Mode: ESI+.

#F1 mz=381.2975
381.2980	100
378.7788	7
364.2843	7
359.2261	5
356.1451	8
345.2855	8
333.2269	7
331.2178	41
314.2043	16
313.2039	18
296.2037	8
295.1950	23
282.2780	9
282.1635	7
Ion formula probably C21H42NaO4+. Another ion of the same compound would help confirm this. RT = 9.9 min

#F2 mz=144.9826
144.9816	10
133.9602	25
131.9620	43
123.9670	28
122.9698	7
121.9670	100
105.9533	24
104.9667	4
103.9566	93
Likely inorganic or metal-containing ion. RT = 11.7 min

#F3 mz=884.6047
884.6071	100	C46H87NNaO13+ (precursor)
818.6974	2
779.5576	1
762.7109	2
641.4800	3	C33H69O11+
522.5924	4	C36H76N+
495.5696	6
494.5685	6	C34H72N+
466.5371	3	C32H68N+
347.1034	2
158.9647	1
Ion formula probably C46H87NNaO13+. This scan alone may not settle the call. RT = 11.5 min

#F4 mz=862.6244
862.6182	9	C46H88NO13+ (precursor)
845.6241	23
844.6183	34	C46H86NO12+ (H2O lost)
539.5263	11
538.5198	18	C34H68NO3+
521.5145	16
520.5100	66	C34H66NO2+
502.4967	12	C34H64NO+
283.2809	7
282.2808	20	C18H36NO+
266.2754	6
265.2715	22
264.2703	100	C18H34N+
252.2699	13	C17H34N+
Ion C46H88NO13+, likely [M+H]+ of C46H87NO13; structure open. Class: Sphingolipids. RT = 11.5 min

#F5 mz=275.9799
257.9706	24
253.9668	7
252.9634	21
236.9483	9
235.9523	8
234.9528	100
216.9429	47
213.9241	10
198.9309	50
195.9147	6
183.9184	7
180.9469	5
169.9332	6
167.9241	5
Likely inorganic or metal-containing ion. RT = 13.1 min

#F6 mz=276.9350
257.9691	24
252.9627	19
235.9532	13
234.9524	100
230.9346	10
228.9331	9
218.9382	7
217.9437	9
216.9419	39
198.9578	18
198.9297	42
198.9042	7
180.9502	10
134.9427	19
Likely inorganic or metal-containing ion. RT = 7.3 min

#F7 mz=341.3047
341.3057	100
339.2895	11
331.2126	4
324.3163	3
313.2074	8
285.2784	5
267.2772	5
Ion formula probably C21H41O3+. This scan alone may not settle the call. RT = 10.0 min

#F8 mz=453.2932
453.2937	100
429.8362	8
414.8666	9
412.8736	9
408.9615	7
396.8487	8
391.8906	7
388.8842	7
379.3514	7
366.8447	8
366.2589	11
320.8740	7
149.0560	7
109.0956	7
The ion is C22H42N2NaO6+. Another ion of the same compound would help confirm this. RT = 6.9 min

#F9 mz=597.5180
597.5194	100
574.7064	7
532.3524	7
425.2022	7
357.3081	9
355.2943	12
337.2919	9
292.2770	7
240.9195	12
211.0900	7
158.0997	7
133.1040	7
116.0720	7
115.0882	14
Likely CCCCCCCCCCCCCCC(=O)OC(CCCCCCC)CCCCCCC(=O)NC(CCCN)C(=O)O or a close isomer (C35H68N2O5, [M+H]+). RT = 11.1 min

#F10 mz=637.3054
637.3061	100	C33H51O8P2+ (precursor)
582.2459	11
581.2426	32	C29H43O8P2+ (C4H8 lost)
526.1816	5
525.1813	14	C25H35O8P2+ (C8H16 lost)
470.1231	4
469.1166	7	C21H27O8P2+ (C12H24 lost)
394.0913	4
393.0875	31	C15H23O8P2+
338.0253	4
337.0254	34
295.1114	4
239.0457	4
147.1187	8	C11H15+
Ion formula probably C33H51O8P2+. RT = 9.7 min.
Ranked candidates for C33H50O8P2 [M+H]+: CC(C)(C)c1ccc(OP2(=O)OCC3(CO2)COP(=O)(Oc2ccc(C(C)(C)C)cc2C(C)(C)C)OC3)c(C(C)(C)C)c1: 0.47; none of these: 0.53

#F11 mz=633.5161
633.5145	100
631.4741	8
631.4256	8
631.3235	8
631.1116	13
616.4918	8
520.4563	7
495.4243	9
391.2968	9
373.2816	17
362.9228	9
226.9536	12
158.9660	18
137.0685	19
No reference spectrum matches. No formula scored well. Losses from the precursor: NH3 to 616.4918. RT = 11.9 min

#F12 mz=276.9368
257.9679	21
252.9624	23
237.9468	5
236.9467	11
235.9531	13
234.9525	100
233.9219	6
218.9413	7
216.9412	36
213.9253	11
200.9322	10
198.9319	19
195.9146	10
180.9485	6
Likely inorganic or metal-containing ion. RT = 13.2 min

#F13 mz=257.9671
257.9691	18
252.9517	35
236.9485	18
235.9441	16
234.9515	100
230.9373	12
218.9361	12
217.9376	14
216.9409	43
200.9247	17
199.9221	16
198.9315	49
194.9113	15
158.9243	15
Likely inorganic or metal-containing ion. This scan alone may not settle the call. RT = 13.3 min

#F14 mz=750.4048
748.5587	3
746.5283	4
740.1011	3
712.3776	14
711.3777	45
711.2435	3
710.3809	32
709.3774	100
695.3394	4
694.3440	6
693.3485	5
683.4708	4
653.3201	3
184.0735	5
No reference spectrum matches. Ranked ion formulas (unconfirmed): C39H60NO13+, score 0.13. RT = 11.9 min

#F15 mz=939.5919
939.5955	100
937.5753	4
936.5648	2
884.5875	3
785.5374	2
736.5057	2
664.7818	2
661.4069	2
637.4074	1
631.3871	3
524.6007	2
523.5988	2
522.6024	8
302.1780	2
Ion formula probably C56H84NaO10+. This scan alone may not settle the call. RT = 11.5 min

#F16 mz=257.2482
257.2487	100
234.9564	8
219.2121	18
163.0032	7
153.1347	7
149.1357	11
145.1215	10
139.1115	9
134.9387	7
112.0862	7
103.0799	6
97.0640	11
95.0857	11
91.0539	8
Ion C16H33O2+, likely [M+H]+ of C16H32O2; structure open. RT = 9.9 min

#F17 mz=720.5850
720.5870	53	C40H83NO7P+ (precursor)
718.5621	12
717.4443	7
675.2452	9
582.5424	9
563.5162	17	C33H72O4P+ (C7H11NO3 lost)
552.5238	8
541.5330	7	C38H69O+ (C2H14NO6P lost)
453.1008	7
381.3057	16
367.3187	9	C23H43O3+
356.2843	7
185.0801	8
184.0742	100
A weak lead: PC O-32:0, C40H83NO7P, [M]+. RT = 10.8 min

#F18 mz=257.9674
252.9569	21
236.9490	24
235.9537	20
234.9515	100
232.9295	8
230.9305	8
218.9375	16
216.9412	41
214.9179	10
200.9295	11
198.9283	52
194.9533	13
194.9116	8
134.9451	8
Likely inorganic or metal-containing ion. RT = 12.9 min

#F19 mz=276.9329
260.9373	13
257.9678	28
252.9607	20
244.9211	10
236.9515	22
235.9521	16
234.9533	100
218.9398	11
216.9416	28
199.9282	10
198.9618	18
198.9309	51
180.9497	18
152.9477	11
Likely inorganic or metal-containing ion. RT = 7.1 min

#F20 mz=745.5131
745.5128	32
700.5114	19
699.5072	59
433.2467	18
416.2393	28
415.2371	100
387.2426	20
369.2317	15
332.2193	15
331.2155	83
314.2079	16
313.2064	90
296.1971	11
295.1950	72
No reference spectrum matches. Ranked ion formulas (unconfirmed): C46H69N2O6+, score 0.10. Losses from the precursor: CH2O2 to 699.5072. RT = 9.2 min

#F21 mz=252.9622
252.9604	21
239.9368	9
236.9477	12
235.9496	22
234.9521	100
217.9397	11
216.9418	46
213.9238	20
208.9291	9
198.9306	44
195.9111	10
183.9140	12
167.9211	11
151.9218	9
Likely inorganic or metal-containing ion. This scan alone may not settle the call. RT = 13.5 min

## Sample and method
MS platform: maXis
Study design: Subgingival and supragingival biofilms from adults with chronic periodontitis were sampled before and after a sodium hypochlorite or water rinse. Metabolite profiles were measured by LC-MS/MS and related to pocket depth and treatment over three visits.
Time: month 3 (visit 3)
Method: C18 reversed-phase UPLC, maXis Q-TOF, positive ESI
Clinical group: chronic periodontitis
Title: Periodontitis
